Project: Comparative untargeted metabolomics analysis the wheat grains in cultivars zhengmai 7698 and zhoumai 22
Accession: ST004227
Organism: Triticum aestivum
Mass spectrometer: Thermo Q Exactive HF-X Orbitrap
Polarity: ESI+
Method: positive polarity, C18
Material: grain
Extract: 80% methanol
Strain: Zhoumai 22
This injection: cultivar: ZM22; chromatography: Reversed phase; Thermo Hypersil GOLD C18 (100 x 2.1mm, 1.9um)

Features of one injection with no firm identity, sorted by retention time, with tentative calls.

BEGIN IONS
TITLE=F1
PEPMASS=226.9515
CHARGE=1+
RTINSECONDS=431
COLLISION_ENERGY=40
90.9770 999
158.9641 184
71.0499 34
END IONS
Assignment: Likely inorganic or metal-containing ion. (p = 0.65) The spectrum may be mixed.

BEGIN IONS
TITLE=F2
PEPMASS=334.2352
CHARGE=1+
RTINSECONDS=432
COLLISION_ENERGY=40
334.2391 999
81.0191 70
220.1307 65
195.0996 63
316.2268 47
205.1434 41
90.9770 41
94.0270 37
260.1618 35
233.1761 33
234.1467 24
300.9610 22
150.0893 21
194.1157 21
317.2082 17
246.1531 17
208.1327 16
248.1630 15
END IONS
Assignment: Neutral losses: H2O to 316.2268. Candidate ion formulas, none certain: C18H33NNaO3+, score 0.19. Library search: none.

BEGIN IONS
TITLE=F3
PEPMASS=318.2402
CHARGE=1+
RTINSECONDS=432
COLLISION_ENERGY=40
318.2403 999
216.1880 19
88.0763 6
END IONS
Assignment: Tentative composition C18H33NNaO2+. This ion alone may not settle the call. (p = 0.83).
Annotated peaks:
m/z 88.0763 C4H10NO+
m/z 216.1880 C16H24+•
m/z 318.2403 precursor

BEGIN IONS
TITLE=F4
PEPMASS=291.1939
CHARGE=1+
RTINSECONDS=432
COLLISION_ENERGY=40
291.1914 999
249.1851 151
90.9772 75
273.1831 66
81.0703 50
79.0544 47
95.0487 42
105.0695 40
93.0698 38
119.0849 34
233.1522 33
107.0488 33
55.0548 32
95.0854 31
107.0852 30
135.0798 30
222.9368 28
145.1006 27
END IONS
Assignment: Neutral losses: H2O to 273.1831, C2H2O to 249.1851. Fragments with one fitting formula: 95.0854 C7H11+, 93.0698 C7H9+, 81.0703 C6H9+, 79.0544 C6H7+, 55.0548 C4H7+. No formula scored well. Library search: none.

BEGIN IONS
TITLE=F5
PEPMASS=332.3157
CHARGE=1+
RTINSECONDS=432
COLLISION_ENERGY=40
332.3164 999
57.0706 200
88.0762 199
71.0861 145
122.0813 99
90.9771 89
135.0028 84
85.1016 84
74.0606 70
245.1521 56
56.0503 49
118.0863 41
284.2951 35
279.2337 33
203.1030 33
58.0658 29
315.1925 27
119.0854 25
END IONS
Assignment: Tentative composition C19H42NO3+. (p = 0.77) The spectrum may be mixed.
Annotated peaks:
m/z 56.0503 C3H6N+
m/z 57.0706 C4H9+
m/z 58.0658 C3H8N+
m/z 71.0861 C5H11+
m/z 74.0606 C3H8NO+
m/z 85.1016 C6H13+
m/z 88.0762 C4H10NO+
m/z 118.0863 C5H12NO2+
m/z 119.0854 C9H11+
m/z 122.0813 C4H12NO3+
m/z 284.2951 C18H38NO+
m/z 332.3164 precursor

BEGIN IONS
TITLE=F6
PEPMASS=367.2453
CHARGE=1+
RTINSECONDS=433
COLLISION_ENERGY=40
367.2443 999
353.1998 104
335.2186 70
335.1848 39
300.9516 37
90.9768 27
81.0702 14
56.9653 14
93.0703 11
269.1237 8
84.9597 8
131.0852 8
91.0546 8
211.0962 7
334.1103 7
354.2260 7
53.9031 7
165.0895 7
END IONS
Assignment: Fragments with one fitting formula: 93.0703 C7H9+, 91.0546 C7H7+, 81.0702 C6H9+. No formula scored well. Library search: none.

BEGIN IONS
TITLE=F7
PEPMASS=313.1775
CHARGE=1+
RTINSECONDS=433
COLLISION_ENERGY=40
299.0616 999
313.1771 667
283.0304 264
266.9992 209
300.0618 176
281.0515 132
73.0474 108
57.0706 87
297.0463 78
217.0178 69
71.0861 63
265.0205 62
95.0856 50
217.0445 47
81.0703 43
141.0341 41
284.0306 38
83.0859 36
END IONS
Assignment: Fragments with one fitting formula: 95.0856 C7H11+, 71.0861 C5H11+, 57.0706 C4H9+. No formula scored well. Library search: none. The spectrum may be mixed.

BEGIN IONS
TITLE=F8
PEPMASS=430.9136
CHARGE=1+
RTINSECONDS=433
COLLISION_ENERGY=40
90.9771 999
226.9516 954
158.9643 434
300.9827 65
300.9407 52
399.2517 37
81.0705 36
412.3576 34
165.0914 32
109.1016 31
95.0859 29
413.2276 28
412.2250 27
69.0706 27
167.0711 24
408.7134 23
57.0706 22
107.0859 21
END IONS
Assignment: Probably not a sample metabolite as such: salt cluster ion, C6H6O12Na7+. (p = 0.84) The spectrum may be mixed.

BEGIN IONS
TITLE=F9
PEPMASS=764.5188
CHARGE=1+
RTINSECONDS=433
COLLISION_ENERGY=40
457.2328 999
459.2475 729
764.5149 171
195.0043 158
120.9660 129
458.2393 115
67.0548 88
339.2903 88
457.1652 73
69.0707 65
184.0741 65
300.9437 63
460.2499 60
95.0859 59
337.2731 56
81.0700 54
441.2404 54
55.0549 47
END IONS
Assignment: Fragments with one fitting formula: 95.0859 C7H11+, 81.0700 C6H9+, 67.0548 C5H7+. No formula scored well. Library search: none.

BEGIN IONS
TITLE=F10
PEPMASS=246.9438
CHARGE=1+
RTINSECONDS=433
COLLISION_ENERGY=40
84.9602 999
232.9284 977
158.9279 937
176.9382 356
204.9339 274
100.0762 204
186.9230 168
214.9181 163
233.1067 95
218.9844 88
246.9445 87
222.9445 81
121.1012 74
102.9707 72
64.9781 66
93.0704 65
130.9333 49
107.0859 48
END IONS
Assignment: Likely inorganic or metal-containing ion. (p = 0.80) The spectrum may be mixed.

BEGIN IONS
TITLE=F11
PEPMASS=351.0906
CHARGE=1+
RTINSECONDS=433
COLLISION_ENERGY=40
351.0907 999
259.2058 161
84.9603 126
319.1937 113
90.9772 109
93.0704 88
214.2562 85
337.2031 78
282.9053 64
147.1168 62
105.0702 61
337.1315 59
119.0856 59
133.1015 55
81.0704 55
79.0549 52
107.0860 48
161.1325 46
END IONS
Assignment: Fragments with one fitting formula: 161.1325 C12H17+, 147.1168 C11H15+, 133.1015 C10H13+, 119.0856 C9H11+, 107.0860 C8H11+, 105.0702 C8H9+, 93.0704 C7H9+, 81.0704 C6H9+, 79.0549 C6H7+. No formula scored well. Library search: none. The spectrum may be mixed.

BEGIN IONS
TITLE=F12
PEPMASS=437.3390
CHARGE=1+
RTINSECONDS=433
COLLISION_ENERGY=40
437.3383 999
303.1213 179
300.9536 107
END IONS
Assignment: Ion formula C28H46NaO2+; adduct and structure open. This ion alone may not settle the call. The spectrum may be mixed.

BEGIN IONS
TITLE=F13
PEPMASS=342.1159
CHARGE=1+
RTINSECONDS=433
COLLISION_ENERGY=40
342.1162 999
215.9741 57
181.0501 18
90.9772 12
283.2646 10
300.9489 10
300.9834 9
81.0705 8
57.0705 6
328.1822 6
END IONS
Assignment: Fragments with one fitting formula: 81.0705 C6H9+, 57.0705 C4H9+. No formula scored well. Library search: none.

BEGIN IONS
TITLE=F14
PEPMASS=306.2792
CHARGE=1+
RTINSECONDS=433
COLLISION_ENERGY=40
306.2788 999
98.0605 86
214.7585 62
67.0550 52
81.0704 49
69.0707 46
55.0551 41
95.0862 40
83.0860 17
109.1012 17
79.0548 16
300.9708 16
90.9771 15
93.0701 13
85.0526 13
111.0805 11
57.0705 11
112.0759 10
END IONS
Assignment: Likely formula C20H35NO ([M+H]+, ion C20H36NO+). (p = 0.70).
Chance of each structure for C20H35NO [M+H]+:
2-[(8Z,11Z)-heptadeca-8,11-dienyl]-4,5-dihydro-1,3-oxazole, CCCCCC=CCC=CCCCCCCCC1=NCCO1: 0.30
none of these: 0.70
Annotated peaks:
m/z 55.0551 C4H7+
m/z 57.0705 C4H9+
m/z 67.0550 C5H7+
m/z 69.0707 C5H9+
m/z 79.0548 C6H7+
m/z 81.0704 C6H9+
m/z 83.0860 C6H11+
m/z 93.0701 C7H9+
m/z 95.0862 C7H11+
m/z 98.0605 C5H8NO+
m/z 109.1012 C8H13+
m/z 111.0805 C7H11O+
m/z 112.0759 C6H10NO+
m/z 306.2788 precursor

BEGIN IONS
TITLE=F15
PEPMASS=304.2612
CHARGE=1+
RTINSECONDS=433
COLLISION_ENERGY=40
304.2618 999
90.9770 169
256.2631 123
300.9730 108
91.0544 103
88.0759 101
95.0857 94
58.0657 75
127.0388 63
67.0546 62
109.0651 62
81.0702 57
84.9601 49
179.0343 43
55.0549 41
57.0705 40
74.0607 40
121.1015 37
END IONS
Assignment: Ion formula C18H35NNaO+; adduct and structure open. Class: Fatty Acyls. This ion alone may not settle the call. (p = 0.96).
Annotated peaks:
m/z 55.0549 C4H7+
m/z 57.0705 C4H9+
m/z 58.0657 C3H8N+
m/z 67.0546 C5H7+
m/z 74.0607 C3H8NO+
m/z 81.0702 C6H9+
m/z 88.0759 C4H10NO+
m/z 91.0544 C7H7+
m/z 95.0857 C7H11+
m/z 109.0651 C7H9O+
m/z 121.1015 C9H13+
m/z 304.2618 precursor

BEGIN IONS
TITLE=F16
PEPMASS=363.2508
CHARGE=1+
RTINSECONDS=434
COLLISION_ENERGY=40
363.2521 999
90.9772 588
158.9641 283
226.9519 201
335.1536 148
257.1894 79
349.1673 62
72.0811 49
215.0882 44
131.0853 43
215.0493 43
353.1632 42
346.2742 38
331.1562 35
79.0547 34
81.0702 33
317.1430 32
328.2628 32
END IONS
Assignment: Ion formula C20H36NaO4+; adduct and structure open. This ion alone may not settle the call. Some main peaks are unassigned, so the spectrum may be mixed. The spectrum may be mixed.

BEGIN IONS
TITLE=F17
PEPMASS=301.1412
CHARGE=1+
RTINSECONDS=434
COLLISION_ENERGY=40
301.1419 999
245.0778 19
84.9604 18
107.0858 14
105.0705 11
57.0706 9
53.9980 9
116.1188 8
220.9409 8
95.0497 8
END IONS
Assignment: Tentative composition C16H22NaO4+. The spectrum may be mixed.

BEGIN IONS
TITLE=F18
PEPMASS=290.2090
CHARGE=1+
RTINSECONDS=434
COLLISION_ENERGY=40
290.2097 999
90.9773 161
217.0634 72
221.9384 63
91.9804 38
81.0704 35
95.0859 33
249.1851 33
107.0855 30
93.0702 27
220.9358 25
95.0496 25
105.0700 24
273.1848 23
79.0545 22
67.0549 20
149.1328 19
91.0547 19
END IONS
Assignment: Fragments with one fitting formula: 149.1328 C11H17+, 107.0855 C8H11+, 95.0859 C7H11+, 95.0496 C6H7O+, 93.0702 C7H9+, 81.0704 C6H9+, 79.0545 C6H7+, 67.0549 C5H7+. No formula scored well. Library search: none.

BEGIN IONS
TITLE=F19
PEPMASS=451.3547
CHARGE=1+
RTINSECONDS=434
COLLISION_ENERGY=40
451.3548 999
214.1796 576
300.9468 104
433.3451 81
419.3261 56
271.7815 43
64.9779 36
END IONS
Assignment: Tentative composition C29H48NaO2+. This ion alone may not settle the call.

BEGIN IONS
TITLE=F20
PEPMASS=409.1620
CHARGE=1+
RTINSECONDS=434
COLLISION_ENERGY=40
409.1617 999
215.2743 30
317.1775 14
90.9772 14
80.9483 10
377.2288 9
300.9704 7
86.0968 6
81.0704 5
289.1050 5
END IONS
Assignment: Fragments with one fitting formula: 86.0968 C5H12N+, 81.0704 C6H9+. Possible markers: 86.0968 (leucine or isoleucine immonium). No formula scored well. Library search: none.

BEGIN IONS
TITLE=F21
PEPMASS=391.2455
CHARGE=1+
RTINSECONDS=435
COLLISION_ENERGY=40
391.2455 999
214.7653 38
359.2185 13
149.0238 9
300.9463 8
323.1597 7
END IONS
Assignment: Tentative composition C21H36NaO5+.

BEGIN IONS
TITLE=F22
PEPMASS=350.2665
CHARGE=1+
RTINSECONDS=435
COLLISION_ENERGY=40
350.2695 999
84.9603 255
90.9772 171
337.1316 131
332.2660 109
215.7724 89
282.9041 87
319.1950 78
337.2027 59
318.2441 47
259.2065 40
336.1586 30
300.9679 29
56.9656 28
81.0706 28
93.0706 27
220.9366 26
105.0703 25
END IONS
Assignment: Tentative composition C19H37NNaO3+. This ion alone may not settle the call. The spectrum may be mixed.

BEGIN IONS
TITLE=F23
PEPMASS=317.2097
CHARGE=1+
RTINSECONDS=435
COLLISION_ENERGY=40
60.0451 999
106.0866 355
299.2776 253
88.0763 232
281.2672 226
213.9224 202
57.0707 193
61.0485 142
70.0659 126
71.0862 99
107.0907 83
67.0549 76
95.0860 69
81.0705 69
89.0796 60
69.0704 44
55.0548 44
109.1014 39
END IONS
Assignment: Fragments with one fitting formula: 106.0866 C4H12NO2+, 95.0860 C7H11+, 88.0763 C4H10NO+, 81.0705 C6H9+, 71.0862 C5H11+, 70.0659 C4H8N+, 67.0549 C5H7+, 60.0451 C2H6NO+. No formula scored well. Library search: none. The spectrum may be mixed.

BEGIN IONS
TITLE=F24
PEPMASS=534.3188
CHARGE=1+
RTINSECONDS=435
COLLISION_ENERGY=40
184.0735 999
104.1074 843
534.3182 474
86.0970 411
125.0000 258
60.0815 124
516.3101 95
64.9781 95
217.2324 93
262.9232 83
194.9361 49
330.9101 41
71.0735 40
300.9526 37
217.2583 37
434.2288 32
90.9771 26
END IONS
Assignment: Likely the lipid PC 18:2 (C26H48NO8P, [M+H]+). (p = 0.86).
Annotated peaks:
m/z 60.0815 C3H10N+
m/z 86.0970 C5H12N+
m/z 104.1074 C5H14NO+
m/z 125.0000 C2H6O4P+
m/z 184.0735 C5H15NO4P+
m/z 516.3101 C26H47NO7P+
m/z 534.3182 precursor

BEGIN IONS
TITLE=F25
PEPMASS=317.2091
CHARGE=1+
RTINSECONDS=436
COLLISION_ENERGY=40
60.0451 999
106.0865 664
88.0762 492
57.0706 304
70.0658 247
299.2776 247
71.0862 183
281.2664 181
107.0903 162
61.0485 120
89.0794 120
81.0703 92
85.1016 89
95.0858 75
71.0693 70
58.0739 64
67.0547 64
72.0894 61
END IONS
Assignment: Fragments with one fitting formula: 106.0865 C4H12NO2+, 95.0858 C7H11+, 88.0762 C4H10NO+, 85.1016 C6H13+, 81.0703 C6H9+, 71.0862 C5H11+, 70.0658 C4H8N+, 67.0547 C5H7+, 60.0451 C2H6NO+, 57.0706 C4H9+. Possible markers: 70.0658 (proline immonium). No formula scored well. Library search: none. The spectrum may be mixed.
